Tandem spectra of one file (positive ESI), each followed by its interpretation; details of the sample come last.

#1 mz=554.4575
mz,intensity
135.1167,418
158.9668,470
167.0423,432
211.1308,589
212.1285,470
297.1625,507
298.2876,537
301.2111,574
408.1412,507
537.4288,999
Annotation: Tentative composition C29H64NO8+. This scan alone may not settle the call. Some main peaks are unassigned, so the spectrum may be mixed. Retention time: 7.8 min.

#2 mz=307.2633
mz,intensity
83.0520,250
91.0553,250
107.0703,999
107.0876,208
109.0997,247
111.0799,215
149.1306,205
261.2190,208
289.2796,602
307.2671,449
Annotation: Tentative composition C20H35O2+. Some main peaks are unassigned, so the spectrum may be mixed. Retention time: 7.3 min.

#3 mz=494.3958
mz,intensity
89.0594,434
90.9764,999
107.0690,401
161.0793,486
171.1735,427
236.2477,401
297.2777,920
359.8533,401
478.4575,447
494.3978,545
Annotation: Low-mass fragments fit 107.0690 C4H11O3+, 89.0594 C4H9O2+. Possible markers: 89.0594 (polyethylene glycol unit). Retention time: 9.5 min.

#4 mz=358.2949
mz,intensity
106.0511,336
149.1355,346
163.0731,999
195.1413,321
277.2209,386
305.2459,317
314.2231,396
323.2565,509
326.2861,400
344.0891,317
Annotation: Tentative composition C20H40NO4+. This spectrum alone may not be enough to confirm it. Some main peaks are unassigned, so the spectrum may be mixed. Retention time: 6.6 min.

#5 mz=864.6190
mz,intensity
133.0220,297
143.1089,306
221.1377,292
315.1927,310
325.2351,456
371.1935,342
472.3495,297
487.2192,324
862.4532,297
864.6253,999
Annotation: Tentative composition C42H90NO16+. This scan alone may not settle the call. Retention time: 6.7 min.

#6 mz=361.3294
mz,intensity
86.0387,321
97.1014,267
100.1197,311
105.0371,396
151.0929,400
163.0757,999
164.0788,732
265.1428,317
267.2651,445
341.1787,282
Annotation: The ion is C21H45O4+. This scan alone may not settle the call. Some main peaks are unassigned, so the spectrum may be mixed. Retention time: 8.0 min.

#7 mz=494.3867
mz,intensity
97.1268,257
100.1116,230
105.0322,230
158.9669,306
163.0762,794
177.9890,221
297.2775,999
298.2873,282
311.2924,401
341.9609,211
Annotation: Tentative composition C29H52NO5+. This scan alone may not settle the call. Retention time: 9.5 min.

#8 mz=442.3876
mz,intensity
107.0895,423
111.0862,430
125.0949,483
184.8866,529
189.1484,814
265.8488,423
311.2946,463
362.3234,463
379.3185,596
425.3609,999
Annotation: Tentative composition C26H52NO4+. Some main peaks are unassigned, so the spectrum may be mixed. Retention time: 9.3 min.

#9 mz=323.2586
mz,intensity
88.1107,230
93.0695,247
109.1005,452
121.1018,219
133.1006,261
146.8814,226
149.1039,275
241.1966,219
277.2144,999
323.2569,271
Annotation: Tentative composition C20H35O3+. Some main peaks are unassigned, so the spectrum may be mixed. Retention time: 7.5 min.

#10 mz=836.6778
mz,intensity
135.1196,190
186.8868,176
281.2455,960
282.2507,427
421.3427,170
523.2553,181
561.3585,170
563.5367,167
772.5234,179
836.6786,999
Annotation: Tentative composition C53H90NO6+. Retention time: 9.3 min.

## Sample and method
Species: Homo sapiens
Acquired on: maXis
Sample metadata: treatment: personal products resumed; method: C18 positive ESI, maXis Q-TOF; clinical group: healthy; time: week 8; material: skin swab, Face
Title: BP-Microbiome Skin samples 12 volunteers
